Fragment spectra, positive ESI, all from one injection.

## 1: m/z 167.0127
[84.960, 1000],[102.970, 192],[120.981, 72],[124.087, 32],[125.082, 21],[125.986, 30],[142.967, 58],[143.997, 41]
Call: Likely inorganic or metal-containing ion. RT 324 s.

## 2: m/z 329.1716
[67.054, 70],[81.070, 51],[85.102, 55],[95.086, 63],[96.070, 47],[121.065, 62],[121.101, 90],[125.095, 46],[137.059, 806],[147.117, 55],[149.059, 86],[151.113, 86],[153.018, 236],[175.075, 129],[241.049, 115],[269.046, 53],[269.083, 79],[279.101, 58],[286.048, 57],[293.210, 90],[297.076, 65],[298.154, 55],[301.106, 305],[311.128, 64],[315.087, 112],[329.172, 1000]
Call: Best ion formula, uncertain: C18H26NaO4+. This ion alone may not settle the call. RT 311 s.
Fragment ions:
67.054: C5H7+
81.070: C6H9+
95.086: C7H11+
121.065: C8H9O+
121.101: C9H13+
125.095: C8H13O+
137.059: C8H9O2+
147.117: C11H15+
149.059: C9H9O2+
153.018: C7H5O4+
175.075: C11H11O2+
329.172: precursor

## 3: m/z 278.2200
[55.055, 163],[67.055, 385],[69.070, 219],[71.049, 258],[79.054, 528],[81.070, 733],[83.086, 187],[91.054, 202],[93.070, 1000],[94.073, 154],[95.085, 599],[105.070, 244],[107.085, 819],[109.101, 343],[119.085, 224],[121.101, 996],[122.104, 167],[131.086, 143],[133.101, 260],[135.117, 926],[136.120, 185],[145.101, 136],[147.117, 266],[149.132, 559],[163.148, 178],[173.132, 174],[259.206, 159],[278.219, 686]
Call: Small ions: 109.101 C8H13+, 95.085 C7H11+, 83.086 C6H11+, 81.070 C6H9+, 71.049 C4H7O+, 69.070 C5H9+, 67.055 C5H7+, 55.055 C4H7+. Formula: undetermined. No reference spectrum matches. RT 315 s.

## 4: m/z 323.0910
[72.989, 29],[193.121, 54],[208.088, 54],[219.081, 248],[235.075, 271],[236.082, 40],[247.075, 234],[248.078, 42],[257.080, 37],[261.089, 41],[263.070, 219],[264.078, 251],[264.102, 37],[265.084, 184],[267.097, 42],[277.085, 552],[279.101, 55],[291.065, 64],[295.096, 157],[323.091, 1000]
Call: Likely formula C19H14O5 ([M+H]+, ion C19H15O5+). RT 320 s.
Fragment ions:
219.081: C16H11O+
235.075: C16H11O2+ (loss of C3H4O3)
247.075: C17H11O2+ (loss of C2H4O3)
263.070: C17H11O3+ (loss of C2H4O2)
264.078: C17H12O3+•
279.101: C18H15O3+ (loss of CO2)
291.065: C18H11O4+ (loss of CH4O)
295.096: C18H15O4+ (loss of CO)
323.091: precursor

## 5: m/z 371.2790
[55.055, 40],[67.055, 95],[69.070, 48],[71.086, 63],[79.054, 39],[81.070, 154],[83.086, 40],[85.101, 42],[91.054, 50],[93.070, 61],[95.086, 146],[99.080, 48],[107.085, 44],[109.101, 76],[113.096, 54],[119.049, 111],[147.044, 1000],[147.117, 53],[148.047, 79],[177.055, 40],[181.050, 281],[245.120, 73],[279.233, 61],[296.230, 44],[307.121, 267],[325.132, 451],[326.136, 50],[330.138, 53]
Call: The ion is C21H39O5+. This scan alone may not settle the call. RT 309 s.
Fragment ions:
55.055: C4H7+
67.055: C5H7+
69.070: C5H9+
71.086: C5H11+
81.070: C6H9+
85.101: C6H13+
91.054: C7H7+
93.070: C7H9+
95.086: C7H11+
99.080: C6H11O+
107.085: C8H11+
109.101: C8H13+
113.096: C7H13O+
119.049: C8H7O+
147.044: C9H7O2+
147.117: C11H15+
279.233: C18H31O2+ (loss of C3H8O3)

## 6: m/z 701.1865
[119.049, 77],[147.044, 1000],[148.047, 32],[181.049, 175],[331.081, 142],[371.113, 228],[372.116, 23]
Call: Best ion formula, uncertain: C37H33O14+. This scan alone may not settle the call. RT 318 s.
Fragment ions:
119.049: C8H7O+
147.044: C9H7O2+
181.049: C9H9O4+
331.081: C17H15O7+
371.113: C20H19O7+

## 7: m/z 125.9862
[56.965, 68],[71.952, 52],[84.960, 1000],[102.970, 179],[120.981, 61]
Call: Reads as calcium adduct ion (CaC3H4NO2+). RT 321 s.

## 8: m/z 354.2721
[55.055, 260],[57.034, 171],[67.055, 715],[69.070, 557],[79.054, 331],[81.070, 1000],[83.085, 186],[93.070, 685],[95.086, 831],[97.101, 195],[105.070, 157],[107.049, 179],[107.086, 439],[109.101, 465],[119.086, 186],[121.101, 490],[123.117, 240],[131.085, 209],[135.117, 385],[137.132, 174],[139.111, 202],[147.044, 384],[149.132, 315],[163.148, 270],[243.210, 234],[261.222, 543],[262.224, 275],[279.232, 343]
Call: Tentatively the lipid MG 18:3 (C21H36O4, [M+H]+). What was isolated is the M+1 isotope of that ion. RT 317 s.

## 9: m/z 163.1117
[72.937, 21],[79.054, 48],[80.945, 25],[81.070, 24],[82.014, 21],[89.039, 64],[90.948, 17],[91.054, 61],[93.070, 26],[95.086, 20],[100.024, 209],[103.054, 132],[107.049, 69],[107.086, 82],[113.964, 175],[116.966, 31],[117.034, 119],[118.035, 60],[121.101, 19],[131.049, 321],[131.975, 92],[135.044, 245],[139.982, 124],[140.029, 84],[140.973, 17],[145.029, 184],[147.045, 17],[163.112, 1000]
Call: The ion is C11H15O+. This scan alone may not settle the call. RT 322 s.

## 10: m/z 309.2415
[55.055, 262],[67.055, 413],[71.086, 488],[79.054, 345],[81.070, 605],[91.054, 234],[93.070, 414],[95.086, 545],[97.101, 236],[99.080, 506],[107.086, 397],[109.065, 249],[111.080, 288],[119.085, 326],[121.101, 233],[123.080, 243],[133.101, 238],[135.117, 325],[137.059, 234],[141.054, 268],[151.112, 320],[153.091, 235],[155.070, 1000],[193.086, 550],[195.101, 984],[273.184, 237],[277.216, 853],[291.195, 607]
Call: Best ion formula, uncertain: C19H33O3+. RT 309 s.
Fragment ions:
55.055: C4H7+
67.055: C5H7+
71.086: C5H11+
79.054: C6H7+
81.070: C6H9+
91.054: C7H7+
93.070: C7H9+
95.086: C7H11+
97.101: C7H13+
99.080: C6H11O+
107.086: C8H11+
109.065: C7H9O+
111.080: C7H11O+
119.085: C9H11+
121.101: C9H13+
123.080: C8H11O+
133.101: C10H13+
135.117: C10H15+
137.059: C8H9O2+
141.054: C7H9O3+
151.112: C10H15O+
153.091: C9H13O2+
155.070: C8H11O3+
195.101: C11H15O3+
277.216: C18H29O2+ (loss of CH4O)

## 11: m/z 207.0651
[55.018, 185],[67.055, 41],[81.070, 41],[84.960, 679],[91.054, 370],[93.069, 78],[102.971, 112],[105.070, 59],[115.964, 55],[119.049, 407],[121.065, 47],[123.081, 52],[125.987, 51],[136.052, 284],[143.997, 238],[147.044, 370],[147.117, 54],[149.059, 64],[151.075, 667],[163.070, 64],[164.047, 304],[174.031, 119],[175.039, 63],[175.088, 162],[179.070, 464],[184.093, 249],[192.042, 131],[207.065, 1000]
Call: Best ion formula, uncertain: C11H11O4+. RT 314 s.
Fragment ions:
55.018: C3H3O+
67.055: C5H7+
91.054: C7H7+
93.069: C7H9+
105.070: C8H9+
119.049: C8H7O+ (loss of C3H4O3)
121.065: C8H9O+ (loss of C3H2O3)
123.081: C8H11O+ (loss of C3O3)
136.052: C8H8O2+•
147.044: C9H7O2+ (loss of C2H4O2)
149.059: C9H9O2+ (loss of C2H2O2)
151.075: C9H11O2+ (loss of C2O2)
164.047: C9H8O3+•
174.031: C10H6O3+•
175.039: C10H7O3+ (loss of CH4O)
179.070: C10H11O3+ (loss of CO)
192.042: C10H8O4+•
207.065: precursor

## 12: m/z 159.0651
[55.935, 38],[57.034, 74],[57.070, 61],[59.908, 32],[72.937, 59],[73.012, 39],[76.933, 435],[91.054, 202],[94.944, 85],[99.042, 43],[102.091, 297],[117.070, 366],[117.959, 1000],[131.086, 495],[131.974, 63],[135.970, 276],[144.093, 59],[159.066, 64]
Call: Likely inorganic or metal-containing ion. This scan alone may not settle the call. RT 319 s.

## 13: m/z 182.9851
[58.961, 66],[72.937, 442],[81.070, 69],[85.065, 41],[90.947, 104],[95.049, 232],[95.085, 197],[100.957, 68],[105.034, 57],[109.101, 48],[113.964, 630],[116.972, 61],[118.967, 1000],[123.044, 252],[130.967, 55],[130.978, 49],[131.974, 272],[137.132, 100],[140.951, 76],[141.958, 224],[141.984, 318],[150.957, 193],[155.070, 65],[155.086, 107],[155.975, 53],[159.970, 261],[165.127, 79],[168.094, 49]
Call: Likely inorganic or metal-containing ion. RT 319 s.

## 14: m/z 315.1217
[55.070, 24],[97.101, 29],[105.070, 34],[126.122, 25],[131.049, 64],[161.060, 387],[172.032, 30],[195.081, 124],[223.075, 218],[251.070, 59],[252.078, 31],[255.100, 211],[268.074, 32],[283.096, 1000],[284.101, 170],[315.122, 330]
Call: Mass differences fit CH4O to 283.096, C2H4O2 to 255.100. Tentative formulas, best first: C18H19O5+ 0.71. The first would be C18H18O5 as [M+H]+. Assuming C18H19O5+: main product ions: 283.096 C17H15O4+, 251.070 C16H11O3+, 223.075 C15H11O2+, 195.081 C14H11O+, 161.060 C10H9O2+, 131.049 C9H7O+. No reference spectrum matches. RT 316 s.

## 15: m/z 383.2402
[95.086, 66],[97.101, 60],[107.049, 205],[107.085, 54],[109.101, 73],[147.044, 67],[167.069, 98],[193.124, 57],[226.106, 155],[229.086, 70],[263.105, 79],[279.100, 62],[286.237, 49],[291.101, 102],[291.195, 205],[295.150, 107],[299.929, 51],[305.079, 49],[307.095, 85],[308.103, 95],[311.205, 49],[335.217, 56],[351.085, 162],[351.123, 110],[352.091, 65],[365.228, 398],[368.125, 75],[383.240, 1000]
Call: Best ion formula, uncertain: C19H36NaO6+. RT 309 s.

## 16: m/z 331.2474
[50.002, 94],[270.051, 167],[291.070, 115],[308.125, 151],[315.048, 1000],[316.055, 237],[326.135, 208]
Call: Best ion formula, uncertain: C18H35O5+. This scan alone may not settle the call. RT 308 s.

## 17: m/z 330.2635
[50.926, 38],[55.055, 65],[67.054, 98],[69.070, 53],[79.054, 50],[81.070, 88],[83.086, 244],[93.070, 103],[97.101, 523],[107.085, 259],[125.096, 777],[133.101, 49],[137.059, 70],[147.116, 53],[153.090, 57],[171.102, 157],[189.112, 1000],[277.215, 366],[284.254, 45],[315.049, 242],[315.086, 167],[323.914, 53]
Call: Likely formula C18H32O4 ([M+NH4]+, ion C18H36NO4+). Likely class: Fatty Acyls. RT 323 s.
Candidates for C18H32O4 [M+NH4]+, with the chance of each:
9-[(Z)-non-2-enoxy]-9-oxononanoic acid, CCCCCCC=CCOC(=O)CCCCCCCC(=O)O (49%)
something else (51%)
Fragment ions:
55.055: C4H7+
67.054: C5H7+
69.070: C5H9+
79.054: C6H7+
81.070: C6H9+
83.086: C6H11+
93.070: C7H9+
97.101: C7H13+
107.085: C8H11+
125.096: C8H13O+
133.101: C10H13+
137.059: C8H9O2+
147.116: C11H15+
153.090: C9H13O2+
171.102: C9H15O3+
189.112: C9H17O4+
277.215: C18H29O2+ (loss of 2 H2O + NH3)

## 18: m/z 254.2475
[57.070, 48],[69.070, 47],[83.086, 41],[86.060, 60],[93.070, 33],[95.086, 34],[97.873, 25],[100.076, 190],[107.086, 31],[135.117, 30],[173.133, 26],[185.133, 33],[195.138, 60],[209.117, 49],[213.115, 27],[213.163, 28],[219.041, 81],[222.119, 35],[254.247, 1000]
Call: Best ion formula, uncertain: C16H32NO+. RT 311 s.
Fragment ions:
57.070: C4H9+
69.070: C5H9+
83.086: C6H11+
86.060: C4H8NO+
93.070: C7H9+
95.086: C7H11+
100.076: C5H10NO+
107.086: C8H11+
135.117: C10H15+
254.247: precursor

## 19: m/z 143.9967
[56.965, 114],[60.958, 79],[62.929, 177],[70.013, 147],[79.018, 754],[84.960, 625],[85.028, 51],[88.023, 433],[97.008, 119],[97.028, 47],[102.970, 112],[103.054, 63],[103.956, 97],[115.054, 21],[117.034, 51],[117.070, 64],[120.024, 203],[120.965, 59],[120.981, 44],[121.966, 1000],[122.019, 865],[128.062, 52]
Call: Small ions: 79.018 C5H3O+. Formula: undetermined. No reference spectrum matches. RT 327 s.

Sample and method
Source given for the study: C57BL/6N
MS platform: Q Exactive
Run details: time: post stress; material: rodent bedding; latitude and longitude as deposited: 42.06 N, 87.67 W; extract: methanol-water (1:1); method: C18 reverse phase, positive mode, Q Exactive
Dataset: ONR Primary - Stool
Keywords: sleep, GNPS, ONR, Stool, Metabolomics
